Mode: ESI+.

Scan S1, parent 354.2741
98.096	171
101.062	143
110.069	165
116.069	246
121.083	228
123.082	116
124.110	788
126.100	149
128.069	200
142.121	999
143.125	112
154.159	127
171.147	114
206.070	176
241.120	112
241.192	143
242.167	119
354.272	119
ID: By mass alone: 154.159 C10H20N+, 116.069 C5H10NO2+, 98.096 C6H12N+. Candidate ion formulas, none certain: C19H36N3O3+ (68% of fragment height). Retention 6.8 min.

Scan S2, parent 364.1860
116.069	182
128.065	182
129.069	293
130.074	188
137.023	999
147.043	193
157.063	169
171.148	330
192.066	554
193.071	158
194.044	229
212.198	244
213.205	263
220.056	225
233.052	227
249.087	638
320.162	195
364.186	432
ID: By mass alone: 116.069 C5H10NO2+. Candidate ion formulas, none certain: C18H26N3O5+ (91% of fragment height). Retention 7.1 min.

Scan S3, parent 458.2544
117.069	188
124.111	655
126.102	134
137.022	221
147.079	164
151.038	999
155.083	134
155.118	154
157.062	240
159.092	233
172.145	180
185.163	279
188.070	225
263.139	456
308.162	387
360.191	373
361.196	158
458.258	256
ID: By mass alone: 155.118 C8H15N2O+. Candidate ion formulas, none certain: C27H32N5O2+ (100% of fragment height). Retention 7.1 min.

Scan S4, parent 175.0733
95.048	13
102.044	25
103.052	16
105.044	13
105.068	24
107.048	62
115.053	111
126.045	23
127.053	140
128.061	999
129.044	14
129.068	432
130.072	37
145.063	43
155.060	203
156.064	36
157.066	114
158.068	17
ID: Ion formula probably C11H11O2+. A better scan would help confirm this. Retention 7.2 min.
Peak assignments: 107.048 = C7H7O+ (loss of C4H4O) | 115.053 = C9H7+ (loss of C2H4O2) | 127.053 = C10H7+ (loss of CH4O2) | 129.068 = C10H9+ (loss of CH2O2) | 145.063 = C10H9O+ (loss of CH2O)

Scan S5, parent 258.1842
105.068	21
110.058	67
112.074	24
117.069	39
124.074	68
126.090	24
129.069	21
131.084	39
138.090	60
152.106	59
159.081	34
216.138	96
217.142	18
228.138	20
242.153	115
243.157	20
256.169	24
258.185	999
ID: Mass differences fit C3H6 to 216.138. Candidate ion formulas, none certain: C17H24NO+ (100% of fragment height). Assuming C17H24NO+: fragments: 242.153 C16H20NO+, 228.138 C15H18NO+, 216.138 C14H18NO+, 159.081 C11H11O+, 152.106 C9H14NO+, 138.090 C8H12NO+, 131.084 C10H11+, 129.069 C10H9+, 126.090 C7H12NO+, 124.074 C7H10NO+, 117.069 C9H9+, 112.074 C6H10NO+, 110.058 C6H8NO+, 105.068 C8H9+. Retention 7.2 min.

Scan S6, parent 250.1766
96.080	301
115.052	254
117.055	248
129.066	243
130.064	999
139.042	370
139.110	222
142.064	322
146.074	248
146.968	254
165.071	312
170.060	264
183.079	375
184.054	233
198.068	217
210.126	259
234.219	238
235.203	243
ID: Unknown. Retention 7.3 min.

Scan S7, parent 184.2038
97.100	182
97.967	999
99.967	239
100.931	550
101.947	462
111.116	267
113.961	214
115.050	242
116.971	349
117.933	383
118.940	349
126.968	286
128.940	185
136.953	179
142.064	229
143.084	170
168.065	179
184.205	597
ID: By mass alone: 111.116 C8H15+, 97.100 C7H13+. Retention 7.7 min.

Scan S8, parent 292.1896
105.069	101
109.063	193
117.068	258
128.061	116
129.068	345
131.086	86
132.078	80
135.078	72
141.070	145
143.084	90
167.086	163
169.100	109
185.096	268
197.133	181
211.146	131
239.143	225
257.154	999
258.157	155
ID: C17H26NO3+; most likely C17H22O3 as [M+NH4]+. No structure assigned. Retention 8.0 min.
Peak assignments: 105.069 = C8H9+ (loss of C9H17NO3) | 109.063 = C7H9O+ (loss of C10H17NO2) | 117.068 = C9H9+ (loss of C8H17NO3) | 129.068 = C10H9+ (loss of C7H17NO3) | 131.086 = C10H11+ (loss of C7H15NO3) | 135.078 = C9H11O+ (loss of C8H15NO2) | 141.070 = C11H9+ (loss of C6H17NO3) | 143.084 = C11H11+ (loss of C6H15NO3) | 211.146 = C16H19+ (loss of CH7NO3) | 239.143 = C17H19O+ (loss of 2 H2O + NH3) | 257.154 = C17H21O2+ (loss of H2O + NH3)

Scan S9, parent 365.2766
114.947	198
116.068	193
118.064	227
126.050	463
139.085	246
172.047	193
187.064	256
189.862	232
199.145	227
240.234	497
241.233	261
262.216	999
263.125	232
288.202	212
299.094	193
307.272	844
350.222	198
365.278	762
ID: [M+Na]+ of C19H38N2O3; a weak lead is Lauramidopropyl betaine, CCCCCCCCCCCC(=O)NCCC[N+](C)(C)CC(=O)[O-] or something close to it. Retention 8.1 min.

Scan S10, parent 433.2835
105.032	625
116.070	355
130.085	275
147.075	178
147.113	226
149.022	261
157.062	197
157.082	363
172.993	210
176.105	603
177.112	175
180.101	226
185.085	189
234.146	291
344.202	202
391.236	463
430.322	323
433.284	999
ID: Mass differences fit C3H6 to 391.236. By mass alone: 116.070 C5H10NO2+. Retention 8.1 min.

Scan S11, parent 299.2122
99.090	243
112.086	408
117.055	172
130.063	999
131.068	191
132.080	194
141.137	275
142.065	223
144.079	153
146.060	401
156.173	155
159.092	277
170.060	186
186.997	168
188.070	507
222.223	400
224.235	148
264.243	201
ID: By mass alone: 156.173 C10H22N+, 141.137 C8H17N2+, 99.090 C5H11N2+. Retention 8.2 min.

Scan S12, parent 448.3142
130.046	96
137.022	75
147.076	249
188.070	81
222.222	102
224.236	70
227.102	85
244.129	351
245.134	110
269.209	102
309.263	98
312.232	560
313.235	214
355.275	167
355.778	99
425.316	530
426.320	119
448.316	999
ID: Not annotated. Retention 8.2 min.

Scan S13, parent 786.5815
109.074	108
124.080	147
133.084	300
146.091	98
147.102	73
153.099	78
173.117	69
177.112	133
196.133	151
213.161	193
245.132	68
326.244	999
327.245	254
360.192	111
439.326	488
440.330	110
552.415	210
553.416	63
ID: C43H76N7O6+; most likely C43H75N7O6 as [M+H]+. No structure assigned. Likely class: Carboxylic acids and derivatives. A better scan would help confirm this. Retention 8.7 min.
Chance of each structure for C43H75N7O6 [M+H]+: CNC(C(=O)NC(C(=O)N(C)C(C(=O)N(C)C(C(=O)N(C)C(C(=O)N(C)C(C(=O)NCCc1ccccc1)C(C)C)C(C)C)C(C)C)C(C)C)C(C)C)C(C)C 23% | CC(C)C(N)C(=O)N(C)C(C(=O)N(C)C(C(=O)N(C)C(C(=O)N(C)C(C(=O)N(C)C(C(=O)NCCc1ccccc1)C(C)C)C(C)C)C(C)C)C(C)C)C(C)C (in silico) 3% | something else 74%
Peak assignments: 109.074 = C6H9N2+ | 146.091 = C5H12N3O2+ | 147.102 = C7H15O3+ | 173.117 = C9H17O3+ | 196.133 = C11H18NO2+ | 213.161 = C16H21+

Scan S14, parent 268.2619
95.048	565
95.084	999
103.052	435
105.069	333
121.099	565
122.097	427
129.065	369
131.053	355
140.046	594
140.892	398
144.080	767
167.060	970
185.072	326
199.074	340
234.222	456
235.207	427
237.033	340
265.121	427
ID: Ion formula probably C17H34NO+. A better scan would help confirm this. Retention 9.2 min.

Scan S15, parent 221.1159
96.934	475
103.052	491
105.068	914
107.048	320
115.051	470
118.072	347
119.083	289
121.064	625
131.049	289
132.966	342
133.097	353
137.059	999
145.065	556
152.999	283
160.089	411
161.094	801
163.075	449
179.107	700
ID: C13H17O3+; most likely C13H16O3 as [M+H]+. No structure assigned. Retention 10.0 min.
Peak assignments: 103.052 = C8H7+ (loss of C5H10O3) | 105.068 = C8H9+ (loss of C5H8O3) | 107.048 = C7H7O+ (loss of C6H10O2) | 115.051 = C9H7+ (loss of C4H10O3) | 119.083 = C9H11+ (loss of C4H6O3) | 121.064 = C8H9O+ (loss of C5H8O2) | 131.049 = C9H7O+ (loss of C4H10O2) | 137.059 = C8H9O2+ (loss of C5H8O) | 145.065 = C10H9O+ (loss of C3H8O2) | 161.094 = C11H13O+ (loss of C2H4O2) | 163.075 = C10H11O2+ (loss of C3H6O) | 179.107 = C11H15O2+ (loss of C2H2O)

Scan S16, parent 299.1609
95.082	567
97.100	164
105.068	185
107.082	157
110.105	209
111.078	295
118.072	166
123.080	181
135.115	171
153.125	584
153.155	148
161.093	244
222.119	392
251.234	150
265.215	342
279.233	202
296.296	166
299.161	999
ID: By mass alone: 97.100 C7H13+. Retention 10.1 min.

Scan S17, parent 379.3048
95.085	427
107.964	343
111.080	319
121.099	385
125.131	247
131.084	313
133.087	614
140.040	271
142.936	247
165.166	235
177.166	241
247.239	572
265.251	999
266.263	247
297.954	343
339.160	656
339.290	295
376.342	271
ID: By mass alone: 125.131 C9H17+. Retention 10.3 min.

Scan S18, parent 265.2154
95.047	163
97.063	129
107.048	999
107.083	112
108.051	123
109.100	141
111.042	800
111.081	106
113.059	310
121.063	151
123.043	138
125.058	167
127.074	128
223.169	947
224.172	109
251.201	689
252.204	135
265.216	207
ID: Composition C17H29O2+; not identified further. A better scan would help confirm this. Retention 10.4 min.
Peak assignments: 95.047 = C6H7O+ (loss of C11H22O) | 97.063 = C6H9O+ (loss of C11H20O) | 107.048 = C7H7O+ (loss of C10H22O) | 107.083 = C8H11+ (loss of C9H18O2) | 109.100 = C8H13+ (loss of C9H16O2) | 111.042 = C6H7O2+ (loss of C11H22) | 111.081 = C7H11O+ (loss of C10H18O) | 113.059 = C6H9O2+ (loss of C11H20) | 121.063 = C8H9O+ (loss of C9H20O) | 123.043 = C7H7O2+ (loss of C10H22) | 125.058 = C7H9O2+ (loss of C10H20) | 127.074 = C7H11O2+ (loss of C10H18) | 223.169 = C14H23O2+ (loss of C3H6) | 251.201 = C16H27O2+ (loss of CH2) | 265.216 = C17H29O2+ precursor

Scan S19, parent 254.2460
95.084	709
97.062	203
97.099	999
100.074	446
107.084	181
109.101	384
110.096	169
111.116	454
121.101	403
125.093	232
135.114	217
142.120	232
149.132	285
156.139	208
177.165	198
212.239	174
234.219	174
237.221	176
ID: A weak lead: FA 16:1 amide, C16H31NO, [M+H]+. Retention 11.3 min.
Peak assignments: 95.084 = C7H11+ (loss of C9H21NO) | 97.062 = C6H9O+ (loss of C10H23N) | 97.099 = C7H13+ (loss of C9H19NO) | 100.074 = C5H10NO+ (loss of C11H22) | 107.084 = C8H11+ (loss of C8H21NO) | 109.101 = C8H13+ (loss of C8H19NO) | 110.096 = C7H12N+ (loss of C9H20O) | 111.116 = C8H15+ (loss of C8H17NO) | 121.101 = C9H13+ (loss of C7H19NO) | 125.093 = C8H13O+ (loss of C8H19N) | 135.114 = C10H15+ (loss of C6H17NO) | 142.120 = C8H16NO+ (loss of C8H16) | 237.221 = C16H29O+ (loss of NH3)

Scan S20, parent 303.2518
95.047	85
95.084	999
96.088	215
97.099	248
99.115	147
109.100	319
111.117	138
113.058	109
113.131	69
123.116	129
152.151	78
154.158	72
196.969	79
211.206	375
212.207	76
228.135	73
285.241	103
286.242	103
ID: A weak lead: MG 14:0, C17H34O4, [M+H]+. Retention 11.4 min.
Peak assignments: 95.047 = C6H7O+ | 95.084 = C7H11+ | 97.099 = C7H13+ | 99.115 = C7H15+ | 109.100 = C8H13+ (loss of C9H22O4) | 111.117 = C8H15+ (loss of C9H20O4) | 113.058 = C6H9O2+ (loss of C11H26O2) | 113.131 = C8H17+ (loss of C9H18O4) | 123.116 = C9H15+ (loss of C8H20O4) | 211.206 = C14H27O+ (loss of C3H8O3) | 285.241 = C17H33O3+ (loss of H2O)

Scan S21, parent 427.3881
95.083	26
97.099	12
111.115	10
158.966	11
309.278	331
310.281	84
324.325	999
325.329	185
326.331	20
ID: [M+H]+ of C25H50N2O3; a weak lead is carboxymethyl-dimethyl-[3-(octadecanoylamino)propyl]azanium, CCCCCCCCCCCCCCCCCC(=O)NCCC[N+](C)(C)CC(=O)[O-] or something close to it. Retention 11.4 min.
Chance of each structure for C25H50N2O3 [M+H]+: carboxymethyl-dimethyl-[3-(octadecanoylamino)propyl]azanium, CCCCCCCCCCCCCCCCCC(=O)NCCC[N+](C)(C)CC(=O)[O-] 66% | CC(C)CCCCCCCCCCCCCCC(=O)NCCC[N+](C)(C)CC(=O)[O-] 6% | something else 28%
Peak assignments: 309.278 = C20H37O2+ (loss of C5H14N2O) | 324.325 = C21H42NO+ (loss of C4H9NO2)

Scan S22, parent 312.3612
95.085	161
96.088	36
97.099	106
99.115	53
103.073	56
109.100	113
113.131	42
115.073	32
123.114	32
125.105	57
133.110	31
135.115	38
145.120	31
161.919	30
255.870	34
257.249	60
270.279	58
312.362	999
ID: By mass alone: 113.131 C8H17+, 99.115 C7H15+, 97.099 C7H13+. Candidate ion formulas, none certain: C21H46N+ (42% of fragment height). Retention 12.5 min.

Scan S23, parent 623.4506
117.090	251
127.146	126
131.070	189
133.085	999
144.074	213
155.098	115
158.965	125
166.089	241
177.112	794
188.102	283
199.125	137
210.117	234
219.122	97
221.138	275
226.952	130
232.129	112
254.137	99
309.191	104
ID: By mass alone: 127.146 C9H19+. Retention 13.4 min.

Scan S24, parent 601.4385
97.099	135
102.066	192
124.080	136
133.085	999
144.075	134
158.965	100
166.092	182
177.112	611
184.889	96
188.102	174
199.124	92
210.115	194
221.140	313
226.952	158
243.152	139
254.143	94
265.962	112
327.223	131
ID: By mass alone: 97.099 C7H13+. Retention 13.4 min.

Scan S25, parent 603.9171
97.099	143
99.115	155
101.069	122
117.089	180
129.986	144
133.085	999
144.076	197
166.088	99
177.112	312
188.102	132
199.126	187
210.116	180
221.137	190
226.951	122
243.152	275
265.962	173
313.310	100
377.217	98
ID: By mass alone: 101.069 C4H9N2O+, 99.115 C7H15+, 97.099 C7H13+. Retention 13.4 min.

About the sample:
Species: Photorhabdus
MS platform: impact
Preparation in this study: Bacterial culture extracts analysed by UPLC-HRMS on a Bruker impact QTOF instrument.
Title: Xenorhabdus Photorhabdus GoetheUni
Accession: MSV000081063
